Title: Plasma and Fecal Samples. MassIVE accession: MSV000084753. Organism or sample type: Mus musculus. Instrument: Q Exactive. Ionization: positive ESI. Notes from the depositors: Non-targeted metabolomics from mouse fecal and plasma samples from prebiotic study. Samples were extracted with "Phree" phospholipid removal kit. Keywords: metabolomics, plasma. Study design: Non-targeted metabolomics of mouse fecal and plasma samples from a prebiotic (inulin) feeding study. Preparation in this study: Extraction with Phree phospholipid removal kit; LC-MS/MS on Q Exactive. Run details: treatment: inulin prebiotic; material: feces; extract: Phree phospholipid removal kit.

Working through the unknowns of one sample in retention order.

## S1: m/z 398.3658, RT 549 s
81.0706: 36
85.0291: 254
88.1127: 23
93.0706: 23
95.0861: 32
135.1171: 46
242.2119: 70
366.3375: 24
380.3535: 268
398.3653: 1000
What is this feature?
Small ions: 135.1171 C10H15+, 95.0861 C7H11+, 93.0706 C7H9+, 88.1127 C5H14N+, 85.0291 C4H5O2+, 81.0706 C6H9+.

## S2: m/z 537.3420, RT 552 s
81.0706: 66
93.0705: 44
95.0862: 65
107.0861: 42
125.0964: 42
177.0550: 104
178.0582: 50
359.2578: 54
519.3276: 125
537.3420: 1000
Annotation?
Small ions: 125.0964 C8H13O+, 107.0861 C8H11+, 95.0862 C7H11+, 93.0705 C7H9+, 81.0706 C6H9+.

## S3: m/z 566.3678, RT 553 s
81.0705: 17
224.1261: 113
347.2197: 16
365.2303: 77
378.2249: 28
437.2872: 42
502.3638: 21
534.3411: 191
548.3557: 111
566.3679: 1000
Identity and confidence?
Losses from the precursor: CH4O to 534.3411. Small ions: 81.0705 C6H9+. Ranked ion formulas (unconfirmed): C29H53NNaO8+ 0.28.

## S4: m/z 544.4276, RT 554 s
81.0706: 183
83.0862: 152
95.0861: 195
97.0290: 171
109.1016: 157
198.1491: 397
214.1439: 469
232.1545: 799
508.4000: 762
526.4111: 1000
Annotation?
Small ions: 109.1016 C8H13+, 97.0290 C5H5O2+, 95.0861 C7H11+, 83.0862 C6H11+, 81.0706 C6H9+.

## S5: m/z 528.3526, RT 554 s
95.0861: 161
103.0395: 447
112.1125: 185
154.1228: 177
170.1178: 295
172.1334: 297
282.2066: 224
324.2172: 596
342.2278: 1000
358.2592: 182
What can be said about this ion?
Ranked ion formulas (unconfirmed): C28H50NO8+ 0.69. Assuming C28H50NO8+: assigned ions: 358.2592 C19H36NO5+, 342.2278 C18H32NO5+, 324.2172 C18H30NO4+, 282.2066 C16H28NO3+, 172.1334 C9H18NO2+, 170.1178 C9H16NO2+, 154.1228 C9H16NO+, 112.1125 C7H14N+, 103.0395 C4H7O3+, 95.0861 C7H11+.

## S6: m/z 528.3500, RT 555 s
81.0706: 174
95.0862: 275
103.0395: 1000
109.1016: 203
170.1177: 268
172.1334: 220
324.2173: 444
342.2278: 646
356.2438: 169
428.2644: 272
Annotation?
Small ions: 109.1016 C8H13+, 103.0395 C4H7O3+, 95.0862 C7H11+, 81.0706 C6H9+.

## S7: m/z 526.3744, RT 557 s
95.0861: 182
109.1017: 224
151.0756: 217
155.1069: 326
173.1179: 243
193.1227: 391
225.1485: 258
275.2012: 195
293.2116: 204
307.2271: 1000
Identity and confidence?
Ranked ion formulas (unconfirmed): C29H52NO7+ 0.85. Assuming C29H52NO7+: assigned ions: 307.2271 C19H31O3+, 293.2116 C18H29O3+, 275.2012 C18H27O2+, 225.1485 C13H21O3+, 193.1227 C12H17O2+, 173.1179 C9H17O3+, 155.1069 C9H15O2+, 151.0756 C9H11O2+, 109.1017 C8H13+, 95.0861 C7H11+.

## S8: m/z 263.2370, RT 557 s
81.0706: 551 C6H9+ (loss of C12H22O)
93.0706: 250 C7H9+ (loss of C11H22O)
95.0861: 551 C7H11+ (loss of C11H20O)
109.1017: 393 C8H13+ (loss of C10H18O)
121.1015: 239 C9H13+ (loss of C9H18O)
133.1015: 249 C10H13+ (loss of C8H18O)
147.1172: 210 C11H15+ (loss of C7H16O)
149.1328: 229 C11H17+ (loss of C7H14O)
245.2267: 564 C18H29+ (loss of H2O)
263.2373: 1000 C18H31O+ (precursor)
Which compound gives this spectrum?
A weak lead: FA 18:2, C18H32O2, [M+H-H2O]+. Estimated probability 0.67.

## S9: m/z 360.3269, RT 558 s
95.0862: 18 C7H11+
102.0555: 26
264.2688: 115 C18H34N+ (loss of C6H8O)
265.2527: 41 C18H33O+ (loss of C6H9N)
282.2793: 172 C18H36NO+ (loss of C6H6)
300.2901: 26
316.2997: 49 C22H38N+ (loss of C2H4O)
324.2902: 39
342.3008: 146
360.3264: 1000 C24H42NO+ (precursor)
Identity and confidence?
Ion formula probably C24H42NO+. The call may need more than this one scan. Estimated probability 0.52.

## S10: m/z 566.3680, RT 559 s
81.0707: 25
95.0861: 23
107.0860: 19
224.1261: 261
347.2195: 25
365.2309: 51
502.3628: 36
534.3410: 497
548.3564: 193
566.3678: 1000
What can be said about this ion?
Losses from the precursor: CH4O to 534.3410. Ranked ion formulas (unconfirmed): C29H53NNaO8+ 0.51. Top candidate: [M+Na]+ of C29H53NO8. Assuming C29H53NNaO8+: fragment formulas: 548.3564 C29H51NNaO7+, 534.3410 C28H49NNaO7+, 365.2309 C19H34NaO5+, 347.2195 C19H32NaO4+, 224.1261 C10H19NNaO3+, 95.0861 C7H11+, 81.0707 C6H9+.

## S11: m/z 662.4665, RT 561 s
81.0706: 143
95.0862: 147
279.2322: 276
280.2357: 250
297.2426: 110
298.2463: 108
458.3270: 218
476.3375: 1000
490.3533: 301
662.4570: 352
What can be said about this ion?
Small ions: 95.0862 C7H11+, 81.0706 C6H9+.

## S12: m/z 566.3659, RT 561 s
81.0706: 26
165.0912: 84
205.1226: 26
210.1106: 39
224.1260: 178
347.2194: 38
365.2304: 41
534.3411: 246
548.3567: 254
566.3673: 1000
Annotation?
Losses from the precursor: H2O to 548.3567, CH4O to 534.3411. Ranked ion formulas (unconfirmed): C29H53NNaO8+ 0.83; C26H52N3O10+ 0.13. Top candidate: [M+Na]+ of C29H53NO8. Assuming C29H53NNaO8+: fragments: 548.3567 C29H51NNaO7+, 534.3411 C28H49NNaO7+, 365.2304 C19H34NaO5+, 347.2194 C19H32NaO4+, 224.1260 C10H19NNaO3+, 210.1106 C9H17NNaO3+, 205.1226 C13H17O2+, 165.0912 C10H13O2+, 81.0706 C6H9+.

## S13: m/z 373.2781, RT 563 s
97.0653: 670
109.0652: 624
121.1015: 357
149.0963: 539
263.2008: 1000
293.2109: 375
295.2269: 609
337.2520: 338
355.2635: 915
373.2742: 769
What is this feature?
Small ions: 149.0963 C10H13O+, 121.1015 C9H13+, 109.0652 C7H9O+, 97.0653 C6H9O+.

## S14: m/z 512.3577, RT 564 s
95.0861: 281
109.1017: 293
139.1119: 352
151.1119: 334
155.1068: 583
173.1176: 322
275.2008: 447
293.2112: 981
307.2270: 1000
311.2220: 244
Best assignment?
Ranked ion formulas (unconfirmed): C28H50NO7+ 0.77. Assuming C28H50NO7+: peaks explained: 311.2220 C18H31O4+, 307.2270 C19H31O3+, 293.2112 C18H29O3+, 275.2008 C18H27O2+, 173.1176 C9H17O3+, 155.1068 C9H15O2+, 151.1119 C10H15O+, 139.1119 C9H15O+, 109.1017 C8H13+, 95.0861 C7H11+.

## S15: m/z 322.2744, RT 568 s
79.0550: 362 C6H7+
81.0706: 1000 C6H9+
93.0705: 678 C7H9+
95.0861: 994 C7H11+
107.0860: 499 C8H11+
109.1017: 538 C8H13+
121.1015: 551 C9H13+
135.1170: 397 C10H15+ (loss of C10H21NO2)
261.2216: 316 C18H29O+ (loss of C2H7NO)
322.2741: 641 C20H36NO2+ (precursor)
Identity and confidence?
A weak lead: NAE 18:3, C20H35NO2, [M+H]+. Estimated probability 0.58.

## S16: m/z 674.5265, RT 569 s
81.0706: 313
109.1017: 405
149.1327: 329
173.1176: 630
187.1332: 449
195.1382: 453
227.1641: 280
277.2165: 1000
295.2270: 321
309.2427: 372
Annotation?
Small ions: 173.1176 C9H17O3+, 149.1327 C11H17+, 109.1017 C8H13+, 81.0706 C6H9+. Ranked ion formulas (unconfirmed): C41H73NO4P+ 0.15.

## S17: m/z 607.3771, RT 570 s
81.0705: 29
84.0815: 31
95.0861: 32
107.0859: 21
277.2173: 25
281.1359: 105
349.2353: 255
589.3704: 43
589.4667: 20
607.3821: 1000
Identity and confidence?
Small ions: 107.0859 C8H11+, 95.0861 C7H11+, 84.0815 C5H10N+, 81.0705 C6H9+.

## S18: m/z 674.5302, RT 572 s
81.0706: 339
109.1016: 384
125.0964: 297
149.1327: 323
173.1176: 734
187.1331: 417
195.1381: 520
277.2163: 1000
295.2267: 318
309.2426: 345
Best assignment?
Small ions: 173.1176 C9H17O3+, 149.1327 C11H17+, 125.0964 C8H13O+, 109.1016 C8H13+, 81.0706 C6H9+.

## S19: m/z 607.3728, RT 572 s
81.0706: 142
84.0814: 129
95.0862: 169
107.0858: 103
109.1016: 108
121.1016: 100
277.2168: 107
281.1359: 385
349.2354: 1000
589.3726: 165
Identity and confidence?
Small ions: 121.1016 C9H13+, 109.1016 C8H13+, 107.0858 C8H11+, 95.0862 C7H11+, 84.0814 C5H10N+, 81.0706 C6H9+.

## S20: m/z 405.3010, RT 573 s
107.0839: 104
121.0994: 104
145.0991: 124
147.1147: 236
159.1170: 150 C12H15+
161.1326: 157 C12H17+
199.1484: 114 C15H19+
337.2527: 112 C24H33O+ (loss of CH8O3)
355.2633: 1000 C24H35O2+ (loss of CH6O2)
405.3055: 435 C25H41O4+ (precursor)
What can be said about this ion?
Likely methyl (3alpha)-3-hydroxy-12-oxocholan-24-oate, COC(=O)CCC(C)C1CCC2C3CCC4CC(O)CCC4(C)C3CC(=O)C12C or a close isomer (C25H40O4, [M+H]+). Likely class: Steroids and steroid derivatives. A better scan would help confirm this. Estimated probability 0.89.
Candidates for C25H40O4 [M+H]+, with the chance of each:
- methyl (3alpha)-3-hydroxy-12-oxocholan-24-oate, COC(=O)CCC(C)C1CCC2C3CCC4CC(O)CCC4(C)C3CC(=O)C12C 48%
- COC1CCC2(C)C(CCC3C2CC(=O)C2(C)C(C(C)CCC(=O)O)CCC32)C1 8%
- COC(=O)CCC(C)C1CCC2C3CCC4CCCCC4(C)C3C(O)C(=O)C12C 7%
- COC(=O)CCC(C)C1CCC2C3C(=O)CC4CC(O)CCC4(C)C3CCC12C 4%
- none of these 33%

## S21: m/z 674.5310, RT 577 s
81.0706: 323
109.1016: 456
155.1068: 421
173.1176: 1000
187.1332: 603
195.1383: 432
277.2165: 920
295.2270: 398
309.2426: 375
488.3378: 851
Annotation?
Small ions: 173.1176 C9H17O3+, 155.1068 C9H15O2+, 109.1016 C8H13+, 81.0706 C6H9+. Ranked ion formulas (unconfirmed): C36H72N3O8+ 0.12.

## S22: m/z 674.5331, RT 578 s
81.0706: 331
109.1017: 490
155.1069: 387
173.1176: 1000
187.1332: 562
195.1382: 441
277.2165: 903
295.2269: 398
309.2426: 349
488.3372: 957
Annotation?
Small ions: 173.1176 C9H17O3+, 155.1069 C9H15O2+, 109.1017 C8H13+, 81.0706 C6H9+. Ranked ion formulas (unconfirmed): C41H72NO6+ 0.18.

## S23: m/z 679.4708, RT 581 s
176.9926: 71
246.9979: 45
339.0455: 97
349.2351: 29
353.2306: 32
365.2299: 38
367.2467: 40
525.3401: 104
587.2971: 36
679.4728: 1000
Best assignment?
Unknown.

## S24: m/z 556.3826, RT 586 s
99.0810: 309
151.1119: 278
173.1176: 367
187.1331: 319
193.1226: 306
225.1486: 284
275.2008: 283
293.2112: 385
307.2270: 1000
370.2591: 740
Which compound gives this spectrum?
Small ions: 173.1176 C9H17O3+, 151.1119 C10H15O+, 99.0810 C6H11O+. Ranked ion formulas (unconfirmed): C30H54NO8+ 0.23.

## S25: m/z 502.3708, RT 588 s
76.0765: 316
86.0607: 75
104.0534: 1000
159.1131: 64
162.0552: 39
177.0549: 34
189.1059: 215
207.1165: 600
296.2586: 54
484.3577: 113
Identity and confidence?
Small ions: 159.1131 C7H15N2O2+, 86.0607 C4H8NO+, 76.0765 C3H10NO+. Ranked ion formulas (unconfirmed): C31H52NO2S+ 0.10.

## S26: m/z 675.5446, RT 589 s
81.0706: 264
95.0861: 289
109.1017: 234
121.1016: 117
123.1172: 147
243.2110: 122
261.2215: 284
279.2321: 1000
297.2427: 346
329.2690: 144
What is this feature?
Small ions: 123.1172 C9H15+, 121.1016 C9H13+, 109.1017 C8H13+, 95.0861 C7H11+, 81.0706 C6H9+.

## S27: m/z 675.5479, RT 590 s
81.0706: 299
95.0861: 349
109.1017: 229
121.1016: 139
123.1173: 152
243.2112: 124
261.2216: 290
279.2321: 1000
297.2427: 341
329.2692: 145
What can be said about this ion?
Small ions: 123.1173 C9H15+, 121.1016 C9H13+, 109.1017 C8H13+, 95.0861 C7H11+, 81.0706 C6H9+. Ranked ion formulas (unconfirmed): C42H76O4P+ 0.25.

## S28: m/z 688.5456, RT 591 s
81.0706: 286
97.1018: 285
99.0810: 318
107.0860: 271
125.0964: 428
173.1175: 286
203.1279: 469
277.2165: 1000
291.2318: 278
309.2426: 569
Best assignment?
Small ions: 173.1175 C9H17O3+, 125.0964 C8H13O+, 107.0860 C8H11+, 99.0810 C6H11O+, 97.1018 C7H13+, 81.0706 C6H9+.

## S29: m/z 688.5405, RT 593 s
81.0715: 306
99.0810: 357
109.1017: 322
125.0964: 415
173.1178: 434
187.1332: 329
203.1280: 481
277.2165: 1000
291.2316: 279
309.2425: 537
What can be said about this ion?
Small ions: 173.1178 C9H17O3+, 125.0964 C8H13O+, 109.1017 C8H13+, 99.0810 C6H11O+.

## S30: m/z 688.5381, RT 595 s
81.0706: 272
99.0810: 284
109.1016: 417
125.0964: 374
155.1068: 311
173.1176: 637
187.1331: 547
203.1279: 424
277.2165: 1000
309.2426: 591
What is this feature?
Small ions: 173.1176 C9H17O3+, 155.1068 C9H15O2+, 125.0964 C8H13O+, 109.1016 C8H13+, 99.0810 C6H11O+, 81.0706 C6H9+. Ranked ion formulas (unconfirmed): C38H74NO9+ 0.37.

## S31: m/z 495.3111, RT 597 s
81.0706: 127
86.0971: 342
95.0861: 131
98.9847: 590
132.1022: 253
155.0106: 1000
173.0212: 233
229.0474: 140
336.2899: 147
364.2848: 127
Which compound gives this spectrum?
Small ions: 132.1022 C6H14NO2+, 95.0861 C7H11+, 86.0971 C5H12N+, 81.0706 C6H9+. Commonly read as 86.0971 (leucine or isoleucine immonium), though other structures fit.

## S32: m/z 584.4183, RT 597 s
81.0706: 612 C6H9+
95.0862: 713 C7H11+
97.1018: 549 C7H13+
107.0860: 538 C8H11+
125.0965: 767 C8H13O+
203.1276: 521 C10H19O4+
467.3174: 774 C30H43O4+ (loss of C2H15NO4)
471.3480: 568 C30H47O4+ (loss of C2H11NO4)
499.3418: 1000 C31H47O5+ (loss of CH11NO3)
517.3546: 610 C31H49O6+ (loss of CH9NO2)
Best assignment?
Ion formula probably C32H58NO8+. Estimated probability 0.70.

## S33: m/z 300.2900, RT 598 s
81.0706: 123 C6H9+
83.0863: 94 C6H11+
85.1019: 143 C6H13+
95.0862: 210 C7H11+
97.1018: 57 C7H13+
109.1017: 107 C8H13+ (loss of C10H25NO2)
123.1174: 48 C9H15+ (loss of C9H23NO2)
282.2796: 242 C18H36NO+ (loss of H2O)
283.2636: 739 C18H35O2+ (loss of NH3)
300.2901: 1000 C18H38NO2+ (precursor)
Annotation?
Likely Palmitoylethanolamide, CCCCCCCCCCCCCCCC(=O)NCCO or a close isomer (C18H37NO2, [M+H]+). Estimated probability 0.76.
Candidates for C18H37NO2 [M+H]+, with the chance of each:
- Palmitoylethanolamide, CCCCCCCCCCCCCCCC(=O)NCCO 76%
- 2-aminoethyl hexadecanoate, CCCCCCCCCCCCCCCC(=O)OCCN 4%
- none of these 20%

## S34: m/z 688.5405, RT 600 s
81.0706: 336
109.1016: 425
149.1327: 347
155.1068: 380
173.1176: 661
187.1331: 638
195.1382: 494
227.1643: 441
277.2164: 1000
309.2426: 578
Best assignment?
Small ions: 173.1176 C9H17O3+, 155.1068 C9H15O2+, 149.1327 C11H17+, 109.1016 C8H13+, 81.0706 C6H9+.
